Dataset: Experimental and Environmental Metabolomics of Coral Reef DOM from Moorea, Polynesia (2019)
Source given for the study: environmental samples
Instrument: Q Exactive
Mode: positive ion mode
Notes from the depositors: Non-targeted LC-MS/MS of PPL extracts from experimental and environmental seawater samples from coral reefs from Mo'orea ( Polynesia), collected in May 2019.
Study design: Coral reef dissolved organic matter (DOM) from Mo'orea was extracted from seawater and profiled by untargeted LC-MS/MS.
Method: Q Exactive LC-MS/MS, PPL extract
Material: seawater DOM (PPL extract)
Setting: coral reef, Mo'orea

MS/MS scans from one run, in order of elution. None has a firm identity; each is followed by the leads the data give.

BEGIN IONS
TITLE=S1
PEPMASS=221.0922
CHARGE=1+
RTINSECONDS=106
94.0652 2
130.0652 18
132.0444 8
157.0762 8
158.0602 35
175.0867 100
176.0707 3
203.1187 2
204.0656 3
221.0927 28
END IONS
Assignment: [M+H]+ of C11H12N2O3; best candidate, uncertain: Oxindolylalanine, NC(CC1C(=O)Nc2ccccc21)C(=O)O. Likely class: Indoles and derivatives.
Fragment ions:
  130.0652 = C9H8N+ loss of C2H5NO3
  132.0444 = C8H6NO+ loss of C3H7NO2
  157.0762 = C10H9N2+ loss of CH2O2 + H2O
  158.0602 = C10H8NO+ loss of CH5NO2
  175.0867 = C10H11N2O+ loss of CH2O2
  221.0927 = C11H13N2O3+ precursor
Structure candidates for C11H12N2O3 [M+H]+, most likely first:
  Oxindolylalanine, NC(CC1C(=O)Nc2ccccc21)C(=O)O, p=64%
  O=C(O)C1CC2c3ccccc3NOC2N1, p=4%
  2-(3-amino-2-oxo-3,4-dihydro-1H-quinolin-4-yl)acetic acid, NC1C(=O)Nc2ccccc2C1CC(=O)O, p=4%
  O=C(O)C1CC2(O)c3ccccc3NC2N1, p=3%
  other, p=25%

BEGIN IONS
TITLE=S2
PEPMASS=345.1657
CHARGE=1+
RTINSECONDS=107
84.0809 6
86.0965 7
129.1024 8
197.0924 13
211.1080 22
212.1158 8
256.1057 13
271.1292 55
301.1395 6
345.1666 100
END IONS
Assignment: Ion C15H25N2O7+, likely [M+H]+ of C15H24N2O7; structure open. Likely class: Carboxylic acids and derivatives.
Fragment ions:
  84.0809 = C5H10N+
  86.0965 = C5H12N+
  129.1024 = C6H13N2O+
  197.0924 = C9H13N2O3+
  211.1080 = C10H15N2O3+
  212.1158 = C10H16N2O3+•
  256.1057 = C11H16N2O5+•
  271.1292 = C12H19N2O5+ loss of C3H6O2
  301.1395 = C13H21N2O6+ loss of C2H4O
  345.1666 = C15H25N2O7+ precursor

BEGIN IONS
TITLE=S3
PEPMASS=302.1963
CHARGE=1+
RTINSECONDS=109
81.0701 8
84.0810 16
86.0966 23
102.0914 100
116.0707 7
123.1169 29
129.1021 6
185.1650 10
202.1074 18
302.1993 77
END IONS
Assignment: Formula candidates: C15H28NO5+ 0.63. Top candidate: [M+H]+ of C15H27NO5. Assuming C15H28NO5+: fragments: 202.1074 C9H16NO4+, 123.1169 C9H15+, 116.0707 C5H10NO2+, 102.0914 C5H12NO+, 86.0966 C5H12N+, 84.0810 C5H10N+, 81.0701 C6H9+. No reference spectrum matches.

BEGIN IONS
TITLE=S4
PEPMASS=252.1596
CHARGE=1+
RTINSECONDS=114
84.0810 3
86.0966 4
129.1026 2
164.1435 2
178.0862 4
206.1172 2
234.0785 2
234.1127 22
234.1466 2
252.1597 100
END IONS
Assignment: Ion formula probably C14H22NO3+.

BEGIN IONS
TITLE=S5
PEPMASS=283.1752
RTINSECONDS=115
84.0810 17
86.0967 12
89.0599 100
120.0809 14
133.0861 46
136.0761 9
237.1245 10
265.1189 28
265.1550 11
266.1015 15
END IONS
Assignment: Low-mass fragments fit 136.0761 C8H10NO+, 133.0861 C6H13O3+, 120.0809 C8H10N+, 89.0599 C4H9O2+, 86.0967 C5H12N+, 84.0810 C5H10N+. Often a marker: 133.0861 (polyethylene glycol unit), 89.0599 (polyethylene glycol unit), 84.0810 (lysine or pipecolate immonium); isomers are possible. No confident formula. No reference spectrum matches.

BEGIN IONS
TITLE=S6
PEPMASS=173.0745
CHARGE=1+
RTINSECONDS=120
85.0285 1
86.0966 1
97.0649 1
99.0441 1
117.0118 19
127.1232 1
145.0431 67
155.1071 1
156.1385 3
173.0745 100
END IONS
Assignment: Ion C7H13N2OS+, likely [M+H]+ of C7H12N2OS; structure open.
Fragment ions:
  117.0118 = C3H5N2OS+ loss of C4H8
  145.0431 = C5H9N2OS+ loss of C2H4
  173.0745 = C7H13N2OS+ precursor

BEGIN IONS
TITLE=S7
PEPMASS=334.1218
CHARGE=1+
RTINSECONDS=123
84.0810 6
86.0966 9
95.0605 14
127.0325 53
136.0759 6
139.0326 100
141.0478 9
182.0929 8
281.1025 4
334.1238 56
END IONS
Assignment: Formula candidates: C16H20N3O3S+ 0.53. Top candidate: [M+H]+ of C16H19N3O3S. Assuming C16H20N3O3S+: assigned ions: 182.0929 C8H12N3O2+, 141.0478 C6H9N2S+, 139.0326 C6H7N2S+, 136.0759 C8H10NO+, 127.0325 C5H7N2S+, 95.0605 C5H7N2+, 86.0966 C5H12N+, 84.0810 C5H10N+. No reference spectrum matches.

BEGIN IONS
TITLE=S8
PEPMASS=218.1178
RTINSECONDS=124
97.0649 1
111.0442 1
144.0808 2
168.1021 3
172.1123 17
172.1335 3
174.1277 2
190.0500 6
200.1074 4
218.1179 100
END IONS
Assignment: Ion C13H16NO2+, likely [M+H]+ of C13H15NO2; structure open.
Fragment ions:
  97.0649 = C6H9O+
  111.0442 = C6H7O2+
  144.0808 = C10H10N+ loss of C3H6O2
  168.1021 = C9H14NO2+ loss of C4H2
  172.1123 = C12H14N+ loss of CH2O2
  174.1277 = C12H16N+ loss of CO2
  200.1074 = C13H14NO+ loss of H2O
  218.1179 = C13H16NO2+ precursor

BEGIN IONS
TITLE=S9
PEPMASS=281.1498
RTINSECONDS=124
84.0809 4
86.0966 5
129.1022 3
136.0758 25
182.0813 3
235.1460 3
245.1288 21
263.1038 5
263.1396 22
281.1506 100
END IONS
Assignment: The ion is C14H21N2O4+. This scan alone may not settle the call.
Fragment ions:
  84.0809 = C5H10N+
  86.0966 = C5H12N+
  129.1022 = C6H13N2O+
  136.0758 = C8H10NO+
  182.0813 = C9H12NO3+ loss of C5H9NO
  245.1288 = C14H17N2O2+ loss of 2 H2O
  263.1396 = C14H19N2O3+ loss of H2O
  281.1506 = C14H21N2O4+ precursor

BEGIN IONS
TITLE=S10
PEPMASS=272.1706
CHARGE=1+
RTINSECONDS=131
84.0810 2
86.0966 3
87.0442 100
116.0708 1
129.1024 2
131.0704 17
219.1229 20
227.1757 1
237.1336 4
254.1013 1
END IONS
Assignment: Ion C10H26NO7+, likely [M+NH4]+ of C10H22O7; structure open.
Fragment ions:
  87.0442 = C4H7O2+
  131.0704 = C6H11O3+
  219.1229 = C10H19O5+ loss of 2 H2O + NH3

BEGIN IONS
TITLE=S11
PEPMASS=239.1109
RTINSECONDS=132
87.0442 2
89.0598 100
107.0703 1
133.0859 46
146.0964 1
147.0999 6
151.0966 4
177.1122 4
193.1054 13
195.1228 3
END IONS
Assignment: The ion is C12H16NO4+. Likely class: Carboxylic acids and derivatives. The selected precursor is its M+1 isotope peak.

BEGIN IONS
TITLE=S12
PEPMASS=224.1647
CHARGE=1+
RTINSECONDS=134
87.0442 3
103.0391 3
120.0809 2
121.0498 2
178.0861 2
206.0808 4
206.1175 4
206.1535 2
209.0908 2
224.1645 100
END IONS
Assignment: Ion formula probably C13H22NO2+.

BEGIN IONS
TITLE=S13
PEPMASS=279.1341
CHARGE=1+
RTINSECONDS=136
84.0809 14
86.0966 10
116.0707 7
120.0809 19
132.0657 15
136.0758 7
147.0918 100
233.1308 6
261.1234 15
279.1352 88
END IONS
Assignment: The ion is C14H19N2O4+. Likely class: Carboxylic acids and derivatives. This scan alone may not settle the call.
Fragment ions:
  84.0809 = C5H10N+
  86.0966 = C5H12N+
  116.0707 = C5H10NO2+
  120.0809 = C8H10N+
  132.0657 = C5H10NO3+
  136.0758 = C8H10NO+
  147.0918 = C9H11N2+
  261.1234 = C14H17N2O3+ loss of H2O
  279.1352 = C14H19N2O4+ precursor

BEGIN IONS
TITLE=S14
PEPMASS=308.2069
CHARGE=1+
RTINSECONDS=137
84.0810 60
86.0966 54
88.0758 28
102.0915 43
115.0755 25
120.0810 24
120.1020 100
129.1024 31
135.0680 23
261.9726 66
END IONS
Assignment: Low-mass fragments fit 129.1024 C6H13N2O+, 120.1020 C5H14NO2+, 115.0755 C6H11O2+, 102.0915 C5H12NO+, 88.0758 C4H10NO+, 86.0966 C5H12N+, 84.0810 C5H10N+. Often a marker: 86.0966 (leucine or isoleucine immonium), 84.0810 (lysine or pipecolate immonium); isomers are possible. No confident formula. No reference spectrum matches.

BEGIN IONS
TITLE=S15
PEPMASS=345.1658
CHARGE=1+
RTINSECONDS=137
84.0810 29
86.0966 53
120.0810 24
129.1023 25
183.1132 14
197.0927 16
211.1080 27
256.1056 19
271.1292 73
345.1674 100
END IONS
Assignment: Ion C15H25N2O7+, likely [M+H]+ of C15H24N2O7; structure open. This scan alone may not settle the call.
Fragment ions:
  84.0810 = C5H10N+
  86.0966 = C5H12N+
  120.0810 = C8H10N+
  129.1023 = C6H13N2O+
  183.1132 = C9H15N2O2+
  197.0927 = C9H13N2O3+
  211.1080 = C10H15N2O3+
  256.1056 = C11H16N2O5+•
  271.1292 = C12H19N2O5+ loss of C3H6O2
  345.1674 = C15H25N2O7+ precursor

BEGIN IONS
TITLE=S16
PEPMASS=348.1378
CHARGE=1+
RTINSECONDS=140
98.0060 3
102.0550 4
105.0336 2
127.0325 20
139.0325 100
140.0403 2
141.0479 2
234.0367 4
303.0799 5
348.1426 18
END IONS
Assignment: Formula candidates: C17H22N3O3S+ 0.84. Top candidate: [M+H]+ of C17H21N3O3S. Assuming C17H22N3O3S+: fragment formulas: 303.0799 C15H15N2O3S+, 139.0325 C6H7N2S+, 127.0325 C5H7N2S+. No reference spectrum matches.

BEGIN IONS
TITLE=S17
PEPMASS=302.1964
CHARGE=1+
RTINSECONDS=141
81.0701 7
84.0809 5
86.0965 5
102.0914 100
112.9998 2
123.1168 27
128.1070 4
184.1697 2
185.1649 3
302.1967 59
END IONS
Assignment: [M+H]+ of C15H27NO5; a weak lead is CC1(C)CC(OC(=O)CCC(=O)O)CC(C)(C)N1CCO or something close to it.
Fragment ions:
  81.0701 = C6H9+
  84.0809 = C5H10N+
  86.0965 = C5H12N+
  102.0914 = C5H12NO+
  123.1168 = C9H15+
  302.1967 = C15H28NO5+ precursor
Structure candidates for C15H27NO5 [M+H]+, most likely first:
  CC1(C)CC(OC(=O)CCC(=O)O)CC(C)(C)N1CCO, p=34%
  CC1(C)CC(O)CC(C)(C)N1CCOC(=O)CCC(=O)O, p=7%
  CCON1C(C)(C)CC(OC(=O)CCC(=O)O)CC1(C)C, p=3%
  other, p=56%

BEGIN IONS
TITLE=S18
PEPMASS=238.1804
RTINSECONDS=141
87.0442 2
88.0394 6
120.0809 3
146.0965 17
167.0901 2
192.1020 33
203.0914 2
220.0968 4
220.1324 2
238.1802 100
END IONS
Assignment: Low-mass fragments fit 120.0809 C8H10N+, 88.0394 C3H6NO2+, 87.0442 C4H7O2+. No confident formula. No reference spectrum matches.

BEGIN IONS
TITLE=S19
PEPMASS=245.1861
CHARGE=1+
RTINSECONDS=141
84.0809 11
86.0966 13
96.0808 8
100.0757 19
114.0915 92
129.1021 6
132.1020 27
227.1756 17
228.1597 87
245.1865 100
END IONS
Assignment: [M+H]+ of C12H24N2O3; a weak lead is N-(6-aminohexanoyl)-6-aminohexanoic acid, NCCCCCC(=O)NCCCCCC(=O)O or something close to it.
Fragment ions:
  84.0809 = C5H10N+
  86.0966 = C5H12N+
  96.0808 = C6H10N+
  100.0757 = C5H10NO+
  114.0915 = C6H12NO+
  129.1021 = C6H13N2O+
  132.1020 = C6H14NO2+
  227.1756 = C12H23N2O2+ loss of H2O
  228.1597 = C12H22NO3+ loss of NH3
  245.1865 = C12H25N2O3+ precursor
Structure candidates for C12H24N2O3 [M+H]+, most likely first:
  N-(6-aminohexanoyl)-6-aminohexanoic acid, NCCCCCC(=O)NCCCCCC(=O)O, p=37%
  other, p=63%

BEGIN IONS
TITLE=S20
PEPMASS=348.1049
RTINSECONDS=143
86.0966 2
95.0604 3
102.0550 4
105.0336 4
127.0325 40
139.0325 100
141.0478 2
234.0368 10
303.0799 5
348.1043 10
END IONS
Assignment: Ion formula probably C13H22N3O4S2+.
Fragment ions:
  102.0550 = C4H8NO2+
  127.0325 = C5H7N2S+
  139.0325 = C6H7N2S+
  234.0368 = C7H12N3O2S2+
  348.1043 = C13H22N3O4S2+ precursor

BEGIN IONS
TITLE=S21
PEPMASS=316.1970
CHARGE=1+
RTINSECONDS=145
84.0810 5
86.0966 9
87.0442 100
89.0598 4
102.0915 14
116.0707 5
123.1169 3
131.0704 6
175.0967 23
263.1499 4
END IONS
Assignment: Ion formula probably C12H30NO8+. Another ion of the same compound would help confirm this.
Fragment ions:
  84.0810 = C5H10N+
  86.0966 = C5H12N+
  87.0442 = C4H7O2+
  102.0915 = C5H12NO+
  116.0707 = C5H10NO2+
  131.0704 = C6H11O3+
  263.1499 = C12H23O6+ loss of 2 H2O + NH3

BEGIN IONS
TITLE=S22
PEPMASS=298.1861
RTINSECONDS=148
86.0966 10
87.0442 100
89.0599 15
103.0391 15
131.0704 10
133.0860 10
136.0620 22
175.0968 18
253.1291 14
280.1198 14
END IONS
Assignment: Ion C12H28NO7+, likely [M+NH4]+ of C12H24O7; structure open.
Fragment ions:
  87.0442 = C4H7O2+
  89.0599 = C4H9O2+
  103.0391 = C4H7O3+
  131.0704 = C6H11O3+
  133.0860 = C6H13O3+
  253.1291 = C10H21O7+ loss of C2H7N
Structure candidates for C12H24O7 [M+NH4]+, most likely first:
  O=CCOCCOCCOCCOCCOCCO, p=7%
  1,4,7,10,13,16-hexaoxacyclooctadecan-2-ol, OC1COCCOCCOCCOCCOCCO1, p=5%
  other, p=88%

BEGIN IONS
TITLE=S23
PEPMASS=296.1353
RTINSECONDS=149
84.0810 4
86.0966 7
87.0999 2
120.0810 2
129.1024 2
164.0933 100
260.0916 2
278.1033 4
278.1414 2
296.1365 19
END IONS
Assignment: [M+H]+ of C12H17N5O4; a weak lead is n6-ethyladenosine, CCNc1ncnc2c1ncn2C1OC(CO)C(O)C1O or something close to it. Likely class: Purine nucleosides.
Fragment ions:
  86.0966 = C5H12N+
  164.0933 = C7H10N5+
  296.1365 = C12H18N5O4+ precursor
Structure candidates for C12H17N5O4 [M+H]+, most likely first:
  N6,N6-Dimethyladenosine, CN(C)c1ncnc2c1ncn2C1OC(CO)C(O)C1O, p=11%
  n6-ethyladenosine, CCNc1ncnc2c1ncn2C1OC(CO)C(O)C1O, p=7%
  other, p=82%

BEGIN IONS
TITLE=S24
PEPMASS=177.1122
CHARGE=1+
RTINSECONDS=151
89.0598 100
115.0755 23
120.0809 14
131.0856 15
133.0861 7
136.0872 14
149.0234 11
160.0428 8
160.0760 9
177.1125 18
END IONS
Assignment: Possibly a dimer of the ion at 89.0598. Low-mass fragments fit 136.0872 C7H10N3+, 133.0861 C6H13O3+, 120.0809 C8H10N+, 115.0755 C6H11O2+, 89.0598 C4H9O2+. Often a marker: 89.0598 (polyethylene glycol unit); isomers are possible. Formula candidates: C8H17O4+ 0.22. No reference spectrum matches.

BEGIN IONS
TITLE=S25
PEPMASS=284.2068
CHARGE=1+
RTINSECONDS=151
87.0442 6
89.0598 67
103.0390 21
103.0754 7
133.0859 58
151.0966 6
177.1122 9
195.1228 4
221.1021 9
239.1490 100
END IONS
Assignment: [M+NH4]+ of C12H26O6; best candidate, uncertain: 3,6,9,12,15-Pentaoxaheptadecan-1-ol, CCOCCOCCOCCOCCOCCO. Likely class: Organooxygen compounds.
Fragment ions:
  87.0442 = C4H7O2+
  89.0598 = C4H9O2+
  103.0390 = C4H7O3+
  103.0754 = C5H11O2+
  133.0859 = C6H13O3+
  151.0966 = C6H15O4+
  195.1228 = C8H19O5+ loss of C4H11NO
  239.1490 = C10H23O6+ loss of C2H7N
Structure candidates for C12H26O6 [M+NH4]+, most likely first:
  3,6,9,12,15-Pentaoxaheptadecan-1-ol, CCOCCOCCOCCOCCOCCO, p=53%
  other, p=47%

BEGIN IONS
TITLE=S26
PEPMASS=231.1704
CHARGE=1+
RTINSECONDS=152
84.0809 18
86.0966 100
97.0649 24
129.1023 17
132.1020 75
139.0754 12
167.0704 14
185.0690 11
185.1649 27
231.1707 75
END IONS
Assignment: Ion C11H23N2O3+, likely [M+H]+ of C11H22N2O3; structure open. Likely class: Carboxylic acids and derivatives. This scan alone may not settle the call.
Fragment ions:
  84.0809 = C5H10N+
  86.0966 = C5H12N+
  97.0649 = C6H9O+
  129.1023 = C6H13N2O+
  132.1020 = C6H14NO2+ loss of C5H9NO
  139.0754 = C8H11O2+ loss of C3H12N2O
  185.1649 = C10H21N2O+ loss of CH2O2
  231.1707 = C11H23N2O3+ precursor

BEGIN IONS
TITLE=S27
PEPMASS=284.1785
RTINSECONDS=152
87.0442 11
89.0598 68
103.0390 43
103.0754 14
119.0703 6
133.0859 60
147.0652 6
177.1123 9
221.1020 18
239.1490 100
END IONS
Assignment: [M+H]+ of C12H26O7, probably Hexaethylene glycol, OCCOCCOCCOCCOCCOCCO. The selected precursor is its M+1 isotope peak.

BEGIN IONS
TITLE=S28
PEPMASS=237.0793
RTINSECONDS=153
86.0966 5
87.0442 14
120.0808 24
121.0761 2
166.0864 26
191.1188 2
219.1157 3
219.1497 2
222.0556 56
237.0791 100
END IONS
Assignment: Low-mass fragments fit 120.0808 C8H10N+, 87.0442 C4H7O2+. Often a marker: 120.0808 (phenylalanine immonium); isomers are possible. No confident formula. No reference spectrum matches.

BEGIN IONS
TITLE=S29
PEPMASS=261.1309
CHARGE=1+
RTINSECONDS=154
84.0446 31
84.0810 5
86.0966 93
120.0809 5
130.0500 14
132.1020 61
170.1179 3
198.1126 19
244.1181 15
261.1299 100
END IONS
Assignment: Low-mass fragments fit 132.1020 C6H14NO2+, 120.0809 C8H10N+, 86.0966 C5H12N+, 84.0810 C5H10N+, 84.0446 C4H6NO+. Often a marker: 86.0966 (leucine or isoleucine immonium), 84.0446 (glutamate or glutamine fragment); isomers are possible. No confident formula. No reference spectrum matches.

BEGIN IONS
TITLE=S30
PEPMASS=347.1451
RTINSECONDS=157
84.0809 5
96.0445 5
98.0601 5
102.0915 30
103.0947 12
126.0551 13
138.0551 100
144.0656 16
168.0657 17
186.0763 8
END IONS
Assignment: [M+H-H2O]+ of C14H24N2O9; probably (NAM)-A, CC(=O)NC1C(O)OC(CO)C(O)C1OC(C)C(=O)NC(C)C(=O)O or a near isomer. Likely class: Organooxygen compounds.
Fragment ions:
  84.0809 = C5H10N+
  96.0445 = C5H6NO+
  98.0601 = C5H8NO+
  102.0915 = C5H12NO+
  126.0551 = C6H8NO2+
  138.0551 = C7H8NO2+
  144.0656 = C6H10NO3+
  168.0657 = C8H10NO3+
  186.0763 = C8H12NO4+
Structure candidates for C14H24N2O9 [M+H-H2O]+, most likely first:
  (NAM)-A, CC(=O)NC1C(O)OC(CO)C(O)C1OC(C)C(=O)NC(C)C(=O)O, p=50%
  other, p=50%
